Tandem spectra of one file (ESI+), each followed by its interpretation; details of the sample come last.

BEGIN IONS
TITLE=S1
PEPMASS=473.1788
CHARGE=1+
79.0543 8 C6H7+
81.0704 11 C6H9+
83.0499 9 C5H7O+
91.0543 9 C7H7+
93.0702 15 C7H9+
95.0494 15 C6H7O+
95.0855 10 C7H11+
97.0649 8 C6H9O+
105.0699 10 C8H9+
107.0854 14 C8H11+
109.0651 12 C7H9O+
119.0862 10 C9H11+
121.0647 11 C8H9O+
121.1014 11 C9H13+
143.0859 9 C11H11+
147.0811 8 C10H11O+
151.0754 8 C9H11O2+
161.0961 12 C11H13O+
187.1119 9 C13H15O+
292.1165 9
450.0595 15
473.1788 100 C23H30NaO9+ precursor
END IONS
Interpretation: Best ion formula, uncertain: C23H30NaO9+. (p = 0.54). Elutes at 7.9 min.

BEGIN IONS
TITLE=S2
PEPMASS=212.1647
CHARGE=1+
81.0701 23 C6H9+
83.0856 25 C6H11+
89.0597 22
93.0702 15 C7H9+
95.0857 16 C7H11+
96.0809 42 C6H10N+
97.0652 19 C6H9O+
98.0963 33 C6H12N+
100.1122 19 C6H14N+
107.0854 14 C8H11+
109.1015 13 C8H13+
111.0808 15 C7H11O+
124.1122 21 C8H14N+ (C4H8O2 lost)
126.1283 54 C8H16N+ (C4H6O2 lost)
141.1386 100
149.1326 57 C11H17+ (CH5NO2 lost)
166.1592 62 C11H20N+ (CH2O2 lost)
167.1547 82
184.1696 17 C11H22NO+ (CO lost)
194.1551 11 C12H20NO+ (H2O lost)
195.1223 12
212.1649 85 C12H22NO2+ precursor
END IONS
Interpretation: Ion formula C12H22NO2+; adduct and structure open. (p = 0.99). Elutes at 8.2 min.

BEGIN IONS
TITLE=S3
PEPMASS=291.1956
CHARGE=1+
93.0701 17 C7H9+
95.0493 26 C6H7O+
95.0858 12 C7H11+
97.0650 19 C6H9O+
109.1014 51 C8H13+
111.0806 79 C7H11O+
123.0442 15 C7H7O2+
135.0806 33 C9H11O+
139.0754 31 C8H11O2+
151.0758 22 C9H11O2+
163.0755 22 C10H11O2+
171.1162 12 C13H15+
175.1120 17 C12H15O+
189.1276 16 C13H17O+
207.1379 19 C13H19O2+ (C5H8O lost)
217.1223 30 C14H17O2+ (C4H10O lost)
231.1386 12 C15H19O2+ (C3H8O lost)
243.2516 58
245.1533 12 C16H21O2+ (C2H6O lost)
273.1495 17
273.1851 86 C18H25O2+ (H2O lost)
291.1957 100 C18H27O3+ precursor
END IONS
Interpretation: Ion C18H27O3+, likely [M+H]+ of C18H26O3; structure open. (p = 0.86). Elutes at 8.2 min.

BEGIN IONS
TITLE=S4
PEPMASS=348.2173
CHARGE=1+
81.0703 26 C6H9+
91.0545 15 C7H7+
93.0699 16 C7H9+
95.0857 31 C7H11+
105.0699 16 C8H9+
107.0494 18 C7H7O+
109.0650 16 C7H9O+
109.1014 18 C8H13+
113.0962 15 C7H13O+
119.0857 21 C9H11+
121.1012 32 C9H13+
139.1121 22 C9H15O+
147.1170 21 C11H15+
163.1120 17 C11H15O+
167.0709 25 C9H11O3+
277.2167 41 C18H29O2+ (C2HNO2 lost)
285.1498 18 C18H21O3+ (C2H9NO lost)
285.1851 29 C19H25O2+ (CH5NO2 lost)
295.2273 100
313.1798 44 C20H25O3+ (H2O + NH3 lost)
331.1535 19
331.1902 97 C20H27O4+ (NH3 lost)
END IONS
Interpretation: Ion C20H30NO4+, likely [M+NH4]+ of C20H26O4; structure open. (p = 0.95). Elutes at 8.9 min.

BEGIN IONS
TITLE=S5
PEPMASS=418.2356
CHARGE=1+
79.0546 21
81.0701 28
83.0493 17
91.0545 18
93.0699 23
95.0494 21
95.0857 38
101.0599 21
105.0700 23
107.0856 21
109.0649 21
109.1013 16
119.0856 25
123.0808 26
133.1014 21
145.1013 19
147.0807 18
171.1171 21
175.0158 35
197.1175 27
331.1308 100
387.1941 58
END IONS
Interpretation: Mass differences fit CH5N to 387.1941. Ranked ion formulas (unconfirmed): C20H37NO6P+ (score 0.67, explains 100%). If right, neutral C20H36NO6P, [M+H]+. Under C20H37NO6P+: fragments: 387.1941 C19H32O6P+, 331.1308 C15H24O6P+, 197.1175 C11H17O3+, 175.0158 C6H8O4P+, 171.1171 C13H15+, 147.0807 C10H11O+, 145.1013 C11H13+, 133.1014 C10H13+, 123.0808 C8H11O+, 119.0856 C9H11+, 109.1013 C8H13+, 109.0649 C7H9O+, 107.0856 C8H11+, 105.0700 C8H9+, 101.0599 C5H9O2+, 95.0857 C7H11+, 95.0494 C6H7O+, 93.0699 C7H9+, 91.0545 C7H7+, 83.0493 C5H7O+, 81.0701 C6H9+, 79.0546 C6H7+. Elutes at 9.5 min.

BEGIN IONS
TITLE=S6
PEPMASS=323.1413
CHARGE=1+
93.0701 6 C7H9+
95.0492 9 C6H7O+
95.0858 6 C7H11+
109.1013 7 C8H13+
119.0857 6 C9H11+
143.0857 10 C11H11+
157.1014 12 C12H13+
169.1013 9 C13H13+
171.0809 8 C12H11O+
171.1172 9 C13H15+
181.0416 15 C10H10ClO+
183.1172 31 C14H15+
185.0967 13 C13H13O+
185.1327 27 C14H17+
193.0420 9 C11H10ClO+
200.1729 14
205.0781 7 C13H14Cl+
207.0576 16 C12H12ClO+
209.1328 20 C16H17+
219.0936 8 C14H16Cl+
227.1435 50 C16H19O+ (C2H5ClO2 lost)
263.1203 100 C16H20ClO+ (C2H4O2 lost)
END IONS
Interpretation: Ion C18H24ClO3+, likely [M+H]+ of C18H23ClO3; structure open. (p = 0.84). Elutes at 9.9 min.

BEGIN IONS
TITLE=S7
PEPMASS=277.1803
81.0702 13 C6H9+
85.1015 6 C6H13+
89.0599 33
93.0700 8 C7H9+
107.0857 7 C8H11+
109.0650 14 C7H9O+
111.0443 14 C6H7O2+
133.0861 7
135.1171 6 C10H15+
137.0600 100 C8H9O2+
139.0755 6 C8H11O2+
147.1171 8 C11H15+
151.0970 14
151.1122 16 C10H15O+
161.0963 9 C11H13O+
169.0862 23 C9H13O3+
203.1797 7 C15H23+ (C2H2O3 lost)
213.1277 10 C15H17O+ (C2H8O2 lost)
219.1385 12 C14H19O2+ (C3H6O lost)
231.1747 12 C16H23O+ (CH2O2 lost)
245.1540 13 C16H21O2+ (CH4O lost)
277.1834 24 C17H25O3+ precursor
END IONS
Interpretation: Ion formula C17H25O3+; adduct and structure open. This scan alone may not settle the call. (p = 0.98). Elutes at 9.9 min.

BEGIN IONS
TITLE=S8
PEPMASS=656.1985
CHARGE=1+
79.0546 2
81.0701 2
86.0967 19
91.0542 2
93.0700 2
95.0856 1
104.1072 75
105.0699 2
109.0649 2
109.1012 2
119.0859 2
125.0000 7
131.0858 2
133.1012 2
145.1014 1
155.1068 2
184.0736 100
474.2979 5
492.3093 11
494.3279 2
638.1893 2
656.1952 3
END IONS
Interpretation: Low-mass fragments fit 104.1072 C5H14NO+, 86.0967 C5H12N+. Elutes at 9.9 min.

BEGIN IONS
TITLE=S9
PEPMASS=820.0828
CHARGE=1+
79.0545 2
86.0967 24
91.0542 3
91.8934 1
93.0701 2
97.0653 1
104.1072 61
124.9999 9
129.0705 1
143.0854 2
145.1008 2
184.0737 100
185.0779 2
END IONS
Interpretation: Low-mass fragments fit 104.1072 C5H14NO+, 86.0967 C5H12N+. Elutes at 10.0 min.

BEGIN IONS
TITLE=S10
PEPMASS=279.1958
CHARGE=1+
81.0702 5 C6H9+
87.0442 13 C4H7O2+
95.0858 4 C7H11+
109.0285 5 C6H5O2+
115.0391 68 C5H7O3+
117.0702 5 C9H9+
123.0803 5 C8H11O+
127.0392 4 C6H7O3+
133.1013 5 C10H13+
145.1016 6 C11H13+
149.0232 10
149.0967 5 C10H13O+
159.1171 8 C12H15+
161.0964 7 C11H13O+
165.0913 32 C10H13O2+
177.1277 14 C12H17O+
191.1069 7 C12H15O2+ (C5H12O lost)
201.1641 6 C15H21+ (C2H6O3 lost)
219.1379 8 C14H19O2+ (C3H8O lost)
247.1332 100
247.1696 24 C16H23O2+ (CH4O lost)
251.1435 7
END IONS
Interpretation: Ion formula C17H27O3+; adduct and structure open. (p = 0.97). Elutes at 10.3 min.

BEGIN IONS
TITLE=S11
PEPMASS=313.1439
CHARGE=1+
81.0701 4 C6H9+
91.0544 100 C7H7+
93.0697 4
95.0493 2
95.0856 5 C7H11+
105.0701 3
117.0701 3
119.0856 3
129.0700 3
133.0651 2
133.1012 3
142.1594 4
143.0856 4
145.1017 3
149.0236 47 C8H5O3+
157.1018 3
169.1015 2
171.1173 3
172.1698 4
183.1176 3
197.1328 2
268.2637 4
END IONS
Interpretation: [M+H]+ of C19H20O4; probably Benzyl butyl phthalate, CCCCOC(=O)c1ccccc1C(=O)OCc1ccccc1 or a near isomer. (p = 0.89). Elutes at 10.4 min.
Structure candidates for C19H20O4 [M+H]+, most likely first: 0.89 Benzyl butyl phthalate, CCCCOC(=O)c1ccccc1C(=O)OCc1ccccc1; 0.11 something else

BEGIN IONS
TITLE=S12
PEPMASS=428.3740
81.0700 1
83.0858 2
85.1013 1
93.0700 1
95.0857 2
97.1015 2
109.1013 2
121.1013 1
149.0964 1
309.2794 1
311.2948 100 C20H39O2+
319.2273 15
325.3293 2
351.2537 8
392.3138 3
428.3740 25 C25H50NO4+ precursor
END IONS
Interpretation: Best ion formula, uncertain: C25H50NO4+. (p = 0.55). Elutes at 10.5 min.

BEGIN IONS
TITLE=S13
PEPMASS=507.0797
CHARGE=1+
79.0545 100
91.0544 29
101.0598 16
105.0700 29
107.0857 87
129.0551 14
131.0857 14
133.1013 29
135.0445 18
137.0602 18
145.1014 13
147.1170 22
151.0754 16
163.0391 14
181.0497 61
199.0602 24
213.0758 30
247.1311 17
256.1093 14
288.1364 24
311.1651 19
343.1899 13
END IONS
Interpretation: Low-mass fragments fit 147.1170 C11H15+, 145.1014 C11H13+, 137.0602 C8H9O2+, 133.1013 C10H13+, 131.0857 C10H11+, 129.0551 C6H9O3+, 107.0857 C8H11+, 105.0700 C8H9+, 101.0598 C5H9O2+, 91.0544 C7H7+, 79.0545 C6H7+. Elutes at 10.7 min.

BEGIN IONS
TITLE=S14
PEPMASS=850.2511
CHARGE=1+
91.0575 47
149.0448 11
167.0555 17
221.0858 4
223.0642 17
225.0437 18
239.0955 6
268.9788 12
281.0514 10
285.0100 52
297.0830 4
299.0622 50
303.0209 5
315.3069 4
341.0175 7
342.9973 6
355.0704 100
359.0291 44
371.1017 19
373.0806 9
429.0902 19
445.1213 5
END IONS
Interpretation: Likely siloxane background ion. (p = 0.95). Elutes at 11.5 min.

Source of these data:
Source given for the study: Ocean Environmental Samples
Acquired on: Q Exactive
This injection: method: Q Exactive
Project: 220420 EcoHABMBARI0421 EnvMetabOrbi
Keywords: Ocean
